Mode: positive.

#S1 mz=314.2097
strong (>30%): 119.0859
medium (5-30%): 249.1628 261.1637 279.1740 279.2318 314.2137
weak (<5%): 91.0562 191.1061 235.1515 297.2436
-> C20H28NO2+; most likely C20H24O2 as [M+NH4]+. No structure assigned. Retention time: 76 s.
Peak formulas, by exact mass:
119.0859 C9H11+
249.1628 C19H21+ loss of CH7NO2
261.1637 C20H21+ loss of 2 H2O + NH3
279.1740 C20H23O+ loss of H2O + NH3
314.2137 C20H28NO2+ precursor

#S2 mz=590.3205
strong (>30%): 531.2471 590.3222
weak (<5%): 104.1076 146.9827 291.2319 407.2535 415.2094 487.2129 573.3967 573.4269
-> Likely the lipid LPC 22:6 (C30H50NO7P, [M+Na]+). Retention time: 77 s.
Peak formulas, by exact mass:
104.1076 C5H14NO+
407.2535 C18H41NaO6P+
531.2471 C27H41NaO7P+ loss of C3H9N
590.3222 C30H50NNaO7P+ precursor

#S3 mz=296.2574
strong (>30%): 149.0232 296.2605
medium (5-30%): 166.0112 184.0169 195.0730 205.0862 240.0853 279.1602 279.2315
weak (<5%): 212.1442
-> Best ion formula, uncertain: C18H34NO2+. A better scan would help confirm this. Retention time: 85 s.

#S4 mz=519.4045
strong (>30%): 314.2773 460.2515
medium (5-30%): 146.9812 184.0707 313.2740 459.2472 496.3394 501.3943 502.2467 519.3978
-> Best ion formula, uncertain: C32H55O5+. A better scan would help confirm this. Retention time: 86 s.

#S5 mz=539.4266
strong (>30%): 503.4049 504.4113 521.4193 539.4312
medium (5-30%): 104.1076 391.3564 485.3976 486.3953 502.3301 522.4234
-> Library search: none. No confident formula. Losses from the precursor: H2O to 521.4193, 2 H2O to 503.4049, 3 H2O to 485.3976. By mass alone: 104.1076 C5H14NO+. Retention time: 86 s.

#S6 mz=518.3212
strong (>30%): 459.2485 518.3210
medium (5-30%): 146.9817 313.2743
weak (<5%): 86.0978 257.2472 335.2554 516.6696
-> A weak lead: LPC 16:0, C24H50NO7P, [M+Na]+. Retention time: 89 s.
Peak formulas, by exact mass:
146.9817 C2H5NaO4P+
313.2743 C19H37O3+
459.2485 C21H41NaO7P+ loss of C3H9N
518.3210 C24H50NNaO7P+ precursor

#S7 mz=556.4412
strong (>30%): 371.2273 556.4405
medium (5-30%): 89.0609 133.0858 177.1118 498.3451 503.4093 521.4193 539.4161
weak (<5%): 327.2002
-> [M+NH4]+ of C28H58O9; a weak lead is Octaethylene glycol monododecyl ether, CCCCCCCCCCCCOCCOCCOCCOCCOCCOCCOCCOCCO or something close to it. Likely class: Organooxygen compounds. Retention time: 94 s.
Peak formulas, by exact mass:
133.0858 C6H13O3+
177.1118 C8H17O4+
327.2002 C14H31O8+
371.2273 C16H35O9+
539.4161 C28H59O9+ loss of NH3
556.4405 C28H62NO9+ precursor
Chance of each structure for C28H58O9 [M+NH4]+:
0.60 Octaethylene glycol monododecyl ether, CCCCCCCCCCCCOCCOCCOCCOCCOCCOCCOCCOCCO
0.03 CCCCCCCCCCC(C)OCCOCCOCCOCCOCCOCCOCCOCCO (in silico)
0.37 not listed

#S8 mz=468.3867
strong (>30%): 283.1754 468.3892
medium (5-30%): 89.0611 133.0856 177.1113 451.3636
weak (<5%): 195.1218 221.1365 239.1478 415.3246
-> [M+NH4]+ of C24H50O7; a weak lead is Hexaethylene glycol monododecyl ether, CCCCCCCCCCCCOCCOCCOCCOCCOCCOCCO or something close to it. Retention time: 96 s.
Peak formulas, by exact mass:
283.1754 C12H27O7+
451.3636 C24H51O7+ loss of NH3
468.3892 C24H54NO7+ precursor
Chance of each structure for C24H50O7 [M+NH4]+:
0.27 Hexaethylene glycol monododecyl ether, CCCCCCCCCCCCOCCOCCOCCOCCOCCOCCO
0.04 CCCCCCCCCCC(C)OCCOCCOCCOCCOCCOCCO (in silico)
0.03 CCCCCCCC(CCCC)OCCOCCOCCOCCOCCOCCO
0.66 not listed

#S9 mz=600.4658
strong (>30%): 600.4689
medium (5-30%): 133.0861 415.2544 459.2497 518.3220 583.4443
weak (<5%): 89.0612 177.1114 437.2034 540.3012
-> [M+NH4]+ of C30H62O10; a weak lead is Polidocanol, CCCCCCCCCCCCOCCOCCOCCOCCOCCOCCOCCOCCOCCO or something close to it. Likely class: Organooxygen compounds. Retention time: 97 s.
Peak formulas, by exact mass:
133.0861 C6H13O3+
177.1114 C8H17O4+
415.2544 C18H39O10+
583.4443 C30H63O10+ loss of NH3
600.4689 C30H66NO10+ precursor
Chance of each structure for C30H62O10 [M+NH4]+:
0.66 Polidocanol, CCCCCCCCCCCCOCCOCCOCCOCCOCCOCCOCCOCCOCCO
0.03 CCCCCCCCCCC(C)OCCOCCOCCOCCOCCOCCOCCOCCOCCO (in silico)
0.31 not listed

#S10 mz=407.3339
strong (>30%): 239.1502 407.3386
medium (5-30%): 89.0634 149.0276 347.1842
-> Best ion formula, uncertain: C22H47O6+. A better scan would help confirm this. Retention time: 101 s.
Peak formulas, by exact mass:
239.1502 C10H23O6+
407.3386 C22H47O6+ precursor
Chance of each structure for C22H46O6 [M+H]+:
0.14 Laureth-5, CCCCCCCCCCCCOCCOCCOCCOCCOCCO
0.04 CCCCC(C)CCCCCCOCCOCCOCCOCCOCCO
0.03 CCCC(C)CCCCCCCOCCOCCOCCOCCOCCO
0.79 not listed

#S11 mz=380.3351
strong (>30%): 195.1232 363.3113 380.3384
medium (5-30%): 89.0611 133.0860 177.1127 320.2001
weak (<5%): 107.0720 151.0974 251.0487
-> [M+NH4]+ of C20H42O5; probably 3,6,9,12-Tetraoxatetracosan-1-ol, CCCCCCCCCCCCOCCOCCOCCOCCO or a near isomer. Likely class: Organooxygen compounds. Retention time: 106 s.
Peak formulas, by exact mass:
151.0974 C6H15O4+
195.1232 C8H19O5+
363.3113 C20H43O5+ loss of NH3
380.3384 C20H46NO5+ precursor
Chance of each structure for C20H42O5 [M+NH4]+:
0.79 3,6,9,12-Tetraoxatetracosan-1-ol, CCCCCCCCCCCCOCCOCCOCCOCCO
0.04 2-[2-[2-[2-(3-methylundecoxy)ethoxy]ethoxy]ethoxy]ethanol, CCCCCCCCC(C)CCOCCOCCOCCOCCO
0.17 not listed

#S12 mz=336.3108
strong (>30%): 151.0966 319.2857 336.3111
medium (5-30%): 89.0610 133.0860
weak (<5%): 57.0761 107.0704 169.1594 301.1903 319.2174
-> [M+NH4]+ of C18H38O4; probably Triethylene Glycol Monododecyl Ether, CCCCCCCCCCCCOCCOCCOCCO or a near isomer. Likely class: Organooxygen compounds. Retention time: 108 s.
Peak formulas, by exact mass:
151.0966 C6H15O4+
319.2857 C18H39O4+ loss of NH3
336.3111 C18H42NO4+ precursor
Chance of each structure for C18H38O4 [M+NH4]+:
0.80 Triethylene Glycol Monododecyl Ether, CCCCCCCCCCCCOCCOCCOCCO
0.03 2-[2-[2-(10-methylundecoxy)ethoxy]ethoxy]ethanol, CC(C)CCCCCCCCCOCCOCCOCCO
0.17 not listed

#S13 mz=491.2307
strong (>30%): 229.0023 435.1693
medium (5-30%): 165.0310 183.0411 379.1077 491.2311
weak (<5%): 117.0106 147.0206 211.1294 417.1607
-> Best ion formula, uncertain: C23H41O7P2+. Likely class: Benzene and substituted derivatives. Retention time: 109 s.
Peak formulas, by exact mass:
147.0206 C5H8O3P+
165.0310 C5H10O4P+
229.0023 C5H11O6P2+
379.1077 C15H25O7P2+
435.1693 C19H33O7P2+ loss of C4H8
491.2311 C23H41O7P2+ precursor

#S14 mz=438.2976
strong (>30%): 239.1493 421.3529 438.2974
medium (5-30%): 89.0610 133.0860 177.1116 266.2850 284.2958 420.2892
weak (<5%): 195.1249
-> Best ion formula, uncertain: C21H45NO6P+. Retention time: 119 s.

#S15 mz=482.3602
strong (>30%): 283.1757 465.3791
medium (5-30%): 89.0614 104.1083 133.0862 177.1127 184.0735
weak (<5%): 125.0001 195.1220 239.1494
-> Best ion formula, uncertain: C24H53NO6P+. Retention time: 119 s.

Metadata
Run type: pooled QC
Method: positive mode
Study: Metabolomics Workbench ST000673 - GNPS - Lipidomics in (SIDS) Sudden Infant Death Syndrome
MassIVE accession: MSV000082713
